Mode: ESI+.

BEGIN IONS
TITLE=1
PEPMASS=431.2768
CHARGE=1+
69.0337 73 C4H5O+
83.0495 22
85.0285 81 C4H5O2+
90.9766 23
93.0701 17
105.0699 999 C8H9+
118.9516 11
119.0500 13
121.0648 377 C8H9O+
129.0547 20
147.0645 39
158.9650 16
241.8959 11
267.1236 18
344.1285 11
356.2401 11
387.1830 15
431.2774 615 precursor
END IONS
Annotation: Tentatively cholic acid, CC(CCC(=O)O)C1CCC2C3C(O)CC4CC(O)CCC4(C)C3CC(O)C12C or a related isomer (C24H40O5, [M+Na]+). A better scan would help confirm this. Elutes at 299 s.
Structure candidates for C24H40O5 [M+Na]+, most likely first: cholic acid, CC(CCC(=O)O)C1CCC2C3C(O)CC4CC(O)CCC4(C)C3CC(O)C12C: 9%; Muricholic acid, CC(CCC(=O)O)C1CCC2C3C(O)C(O)C4CC(O)CCC4(C)C3CCC12C: 7%; 6a,12a-Dihydroxylithocholic acid, CC(CCC(=O)O)C1CCC2C3CC(O)C4CC(O)CCC4(C)C3CC(O)C12C: 6%; 3alpha,11beta,12beta-Trihydroxy-5beta-cholan-24-oic Acid, CC(CCC(=O)O)C1CCC2C3CCC4CC(O)CCC4(C)C3C(O)C(O)C12C: 5%; 1,3,12-Trihydroxycholan-24-oic acid, CC(CCC(=O)O)C1CCC2C3CCC4CC(O)CC(O)C4(C)C3CC(O)C12C: 4%; not listed: 69%

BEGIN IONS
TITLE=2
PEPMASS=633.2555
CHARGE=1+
148.0758 39
190.0866 49 C11H12NO2+
205.0974 81 C11H13N2O2+
227.1175 35
255.1127 137 C15H15N2O2+
271.1077 45 C15H15N2O3+
271.1438 65 C16H19N2O2+
283.1078 31
285.1228 35
286.1302 54
299.1384 999 C17H19N2O3+
300.1424 83
301.1176 71 C16H17N2O4+
326.1266 32
327.1337 66 C18H19N2O4+
427.1502 74 C22H23N2O7+
429.1658 76 C22H25N2O7+
633.2560 161 precursor
END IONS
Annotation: Tentative composition C33H37N4O9+. Elutes at 300 s.

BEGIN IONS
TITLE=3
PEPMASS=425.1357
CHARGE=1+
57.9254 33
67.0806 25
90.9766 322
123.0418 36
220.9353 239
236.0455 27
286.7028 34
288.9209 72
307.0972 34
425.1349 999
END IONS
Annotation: Tentative composition C22H26KO6+. This ion alone may not settle the call. Elutes at 300 s.

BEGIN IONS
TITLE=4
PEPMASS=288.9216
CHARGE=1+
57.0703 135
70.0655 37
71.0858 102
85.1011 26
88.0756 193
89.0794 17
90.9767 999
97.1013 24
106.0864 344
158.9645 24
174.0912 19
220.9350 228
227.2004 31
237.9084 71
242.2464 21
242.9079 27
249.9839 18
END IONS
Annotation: Likely inorganic or metal-containing ion. Elutes at 301 s.

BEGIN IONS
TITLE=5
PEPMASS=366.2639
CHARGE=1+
55.0548 17
60.0812 132 C3H10N+
67.0546 52 C5H7+
81.0700 73 C6H9+
85.0285 999 C4H5O2+
90.9767 77
93.0699 60 C7H9+
95.0856 84 C7H11+
107.0854 51 C8H11+
109.1010 58 C8H13+
121.1011 83 C9H13+
144.1020 22
145.1010 50 C11H13+
157.0498 54 C7H9O4+
163.1489 40 C12H19+
187.1472 44
205.1575 17
366.2644 589 precursor
END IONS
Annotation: A weak lead: CAR 14:3, C21H35NO4, [M+H]+. Elutes at 301 s.

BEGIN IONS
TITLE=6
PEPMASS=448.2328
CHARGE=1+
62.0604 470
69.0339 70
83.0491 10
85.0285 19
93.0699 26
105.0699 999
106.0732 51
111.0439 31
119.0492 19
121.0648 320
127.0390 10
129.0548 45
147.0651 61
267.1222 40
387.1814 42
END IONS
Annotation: Formula candidates: C24H34NO7+ 0.87. If C24H34NO7+: assigned ions: 387.1814 C22H27O6+, 267.1222 C14H19O5+, 147.0651 C6H11O4+, 129.0548 C6H9O3+, 121.0648 C8H9O+, 105.0699 C8H9+, 69.0339 C4H5O+. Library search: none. Elutes at 303 s.

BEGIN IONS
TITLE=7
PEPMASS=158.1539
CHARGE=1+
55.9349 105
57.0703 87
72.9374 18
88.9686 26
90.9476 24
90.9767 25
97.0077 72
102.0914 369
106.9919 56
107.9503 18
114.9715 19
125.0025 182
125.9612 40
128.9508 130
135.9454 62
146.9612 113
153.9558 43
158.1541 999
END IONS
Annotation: Likely formula C9H19NO ([M+H]+, ion C9H20NO+). Elutes at 304 s.

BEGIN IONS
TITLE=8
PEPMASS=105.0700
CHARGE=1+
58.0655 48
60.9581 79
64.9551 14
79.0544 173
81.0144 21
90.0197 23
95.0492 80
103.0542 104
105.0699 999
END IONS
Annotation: The ion is C8H9+. A better scan would help confirm this. Elutes at 304 s.

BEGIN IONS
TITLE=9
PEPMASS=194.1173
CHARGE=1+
58.0656 167 C3H8N+
59.0734 5
89.0598 30
107.0492 23 C7H7O+
121.0648 11
130.0169 9
135.0440 530 C8H7O2+
136.0475 17
170.9590 6
170.9732 12
194.1176 999 precursor
END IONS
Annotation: [M]+ of C11H16NO2; best candidate, uncertain: (4-carboxyphenyl)methyl-trimethylazanium, C[N+](C)(C)Cc1ccc(C(=O)O)cc1. Elutes at 305 s.
Structure candidates for C11H16NO2 [M]+, most likely first: (4-carboxyphenyl)methyl-trimethylazanium, C[N+](C)(C)Cc1ccc(C(=O)O)cc1: 57%; (3-carboxyphenyl)methyl-trimethylazanium, C[N+](C)(C)Cc1cccc(C(=O)O)c1: 6%; not listed: 37%

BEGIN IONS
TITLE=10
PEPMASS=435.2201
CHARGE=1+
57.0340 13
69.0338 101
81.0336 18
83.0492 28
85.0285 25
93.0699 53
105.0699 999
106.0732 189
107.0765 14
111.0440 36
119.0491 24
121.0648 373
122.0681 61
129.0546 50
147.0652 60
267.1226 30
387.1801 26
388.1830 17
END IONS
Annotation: Fragments with one fitting formula: 147.0652 C6H11O4+, 129.0546 C6H9O3+, 121.0648 C8H9O+, 105.0699 C8H9+, 93.0699 C7H9+, 69.0338 C4H5O+. Formula: undetermined. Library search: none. Elutes at 305 s.

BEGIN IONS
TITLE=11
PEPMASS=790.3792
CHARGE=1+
69.0338 74 C4H5O+
81.0336 14
83.0493 17
85.0285 16
93.0698 31
105.0699 999 C8H9+
106.0732 29
111.0440 24
119.0492 22
121.0648 359 C8H9O+
122.0679 10
127.0389 11
129.0547 51 C6H9O3+
147.0652 67 C6H11O4+
267.1225 66 C14H19O5+
281.1013 13
387.1805 145 C22H27O6+
388.1846 15
END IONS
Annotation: Likely formula C22H26O6 ([2M+NH4]+, ion C44H56NO12+). This ion alone may not settle the call. Elutes at 305 s.

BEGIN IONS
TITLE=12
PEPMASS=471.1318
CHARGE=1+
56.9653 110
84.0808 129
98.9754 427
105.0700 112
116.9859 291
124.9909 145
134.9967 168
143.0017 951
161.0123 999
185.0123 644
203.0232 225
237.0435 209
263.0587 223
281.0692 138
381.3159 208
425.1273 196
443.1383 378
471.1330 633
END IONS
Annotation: Neutral losses: CO to 443.1383, CH2O2 to 425.1273. Fragments with one fitting formula: 105.0700 C8H9+, 84.0808 C5H10N+. Formula: undetermined. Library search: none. Elutes at 306 s.

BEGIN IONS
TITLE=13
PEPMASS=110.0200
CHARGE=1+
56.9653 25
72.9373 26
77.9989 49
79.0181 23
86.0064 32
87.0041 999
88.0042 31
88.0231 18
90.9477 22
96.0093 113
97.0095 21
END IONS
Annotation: Reads as magnesium adduct ion (MgC2H4N3O+). A better scan would help confirm this. Elutes at 306 s.

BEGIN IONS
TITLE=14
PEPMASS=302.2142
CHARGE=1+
67.0545 184 C5H7+
69.0702 180 C5H9+
81.0700 429 C6H9+
83.0856 191 C6H11+
95.0855 494 C7H11+
97.1011 135 C7H13+
107.0855 128 C8H11+
109.1012 429 C8H13+
119.0855 159 C9H11+
123.1168 174 C9H15+
133.1011 228 C10H13+
137.0961 85 C9H13O+
147.1167 120 C11H15+
163.1481 121 C12H19+
165.1638 999 C12H21+
189.1637 712 C14H21+
207.1743 348 C14H23O+
285.1876 163 C16H29O2S+
END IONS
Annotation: Tentative composition C16H32NO2S+. Elutes at 311 s.

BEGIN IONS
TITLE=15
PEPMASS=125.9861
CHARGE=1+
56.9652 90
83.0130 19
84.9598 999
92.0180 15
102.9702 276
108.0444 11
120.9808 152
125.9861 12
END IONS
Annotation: Reads as calcium adduct ion (CaC3H4NO2+). Elutes at 322 s.

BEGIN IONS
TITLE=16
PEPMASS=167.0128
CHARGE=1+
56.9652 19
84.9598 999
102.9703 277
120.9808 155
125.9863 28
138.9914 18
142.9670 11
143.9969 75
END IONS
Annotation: Likely inorganic or metal-containing ion. Elutes at 325 s.

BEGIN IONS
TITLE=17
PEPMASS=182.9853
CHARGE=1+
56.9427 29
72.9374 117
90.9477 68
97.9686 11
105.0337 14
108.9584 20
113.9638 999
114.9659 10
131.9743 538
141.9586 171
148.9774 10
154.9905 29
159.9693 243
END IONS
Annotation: Likely inorganic or metal-containing ion. Elutes at 326 s.

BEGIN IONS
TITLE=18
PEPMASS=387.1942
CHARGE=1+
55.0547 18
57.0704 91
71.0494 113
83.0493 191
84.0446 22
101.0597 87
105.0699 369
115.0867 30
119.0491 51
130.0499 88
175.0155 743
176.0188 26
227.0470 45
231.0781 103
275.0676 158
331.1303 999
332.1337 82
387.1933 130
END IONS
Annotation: Fragments with one fitting formula: 130.0499 C5H8NO3+, 105.0699 C8H9+, 101.0597 C5H9O2+, 83.0493 C5H7O+, 71.0494 C4H7O+, 57.0704 C4H9+. Formula: undetermined. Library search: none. Elutes at 328 s.

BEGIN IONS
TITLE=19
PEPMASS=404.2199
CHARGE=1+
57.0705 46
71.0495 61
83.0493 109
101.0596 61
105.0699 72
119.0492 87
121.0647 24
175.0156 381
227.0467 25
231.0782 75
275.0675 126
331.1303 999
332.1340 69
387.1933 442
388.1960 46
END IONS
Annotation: Likely metal adduct ion. Elutes at 329 s.

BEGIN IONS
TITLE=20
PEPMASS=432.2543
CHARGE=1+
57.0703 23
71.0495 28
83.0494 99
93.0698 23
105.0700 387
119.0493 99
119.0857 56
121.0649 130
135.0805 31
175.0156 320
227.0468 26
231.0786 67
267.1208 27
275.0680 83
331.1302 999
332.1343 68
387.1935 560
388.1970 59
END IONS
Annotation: Fragments with one fitting formula: 121.0649 C8H9O+, 119.0857 C9H11+, 105.0700 C8H9+, 83.0494 C5H7O+. Formula: undetermined. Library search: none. Elutes at 329 s.

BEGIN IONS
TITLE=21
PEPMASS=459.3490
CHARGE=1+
53.0684 9
60.0812 24
85.0285 136 C4H5O2+
90.9764 13
95.0863 11 C7H11+
119.0855 13 C9H11+
315.2552 15
385.0526 11
391.1446 19
459.3449 999 precursor
END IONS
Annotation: Tentative composition C29H47O4+. This ion alone may not settle the call. Elutes at 329 s.

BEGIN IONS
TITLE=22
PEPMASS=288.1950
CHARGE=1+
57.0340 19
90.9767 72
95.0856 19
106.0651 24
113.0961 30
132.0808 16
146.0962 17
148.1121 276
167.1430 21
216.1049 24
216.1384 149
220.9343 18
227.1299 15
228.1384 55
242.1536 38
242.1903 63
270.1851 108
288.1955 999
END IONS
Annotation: Neutral losses: H2O to 270.1851, CH2O2 to 242.1903, C2H6O to 242.1536. Formula candidates: C18H26NO2+ 0.89. Top candidate: [M+H]+ of C18H25NO2. If C18H26NO2+: fragment formulas: 270.1851 C18H24NO+, 242.1903 C17H24N+, 242.1536 C16H20NO+, 228.1384 C15H18NO+, 216.1384 C14H18NO+, 167.1430 C11H19O+, 148.1121 C10H14N+, 146.0962 C10H12N+, 132.0808 C9H10N+, 113.0961 C7H13O+, 106.0651 C7H8N+, 95.0856 C7H11+, 57.0340 C3H5O+. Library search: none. Elutes at 330 s.

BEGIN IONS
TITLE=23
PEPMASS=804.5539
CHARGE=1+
56.0500 112 C3H6N+
70.0654 421 C4H8N+
72.0811 253 C4H10N+
74.0603 161 C3H8NO+
84.0445 384 C4H6NO+
84.0809 290 C5H10N+
86.0965 999 C5H12N+
101.0710 138
110.0713 152
120.0809 113 C8H10N+
129.1023 240
130.0498 87 C5H8NO3+
136.0760 73 C8H10NO+
146.9818 883 C2H5NaO4P+
184.0732 262
621.4869 311
622.4897 81
745.4743 87
END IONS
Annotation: Likely formula C44H80NO8P ([M+Na]+, ion C44H80NNaO8P+). A better scan would help confirm this. Elutes at 330 s.

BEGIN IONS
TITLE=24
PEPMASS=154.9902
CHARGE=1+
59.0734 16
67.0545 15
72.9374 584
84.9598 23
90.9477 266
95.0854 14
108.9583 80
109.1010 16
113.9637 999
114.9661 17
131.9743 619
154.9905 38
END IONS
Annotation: Likely inorganic or metal-containing ion. Elutes at 331 s.

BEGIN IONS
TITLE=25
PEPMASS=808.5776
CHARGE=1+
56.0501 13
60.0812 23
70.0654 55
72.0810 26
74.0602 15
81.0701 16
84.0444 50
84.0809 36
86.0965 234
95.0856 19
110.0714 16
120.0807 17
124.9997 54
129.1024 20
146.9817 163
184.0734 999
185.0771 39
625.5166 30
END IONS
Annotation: Fragments with one fitting formula: 86.0965 C5H12N+, 70.0654 C4H8N+. Formula: undetermined. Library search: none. Elutes at 332 s.
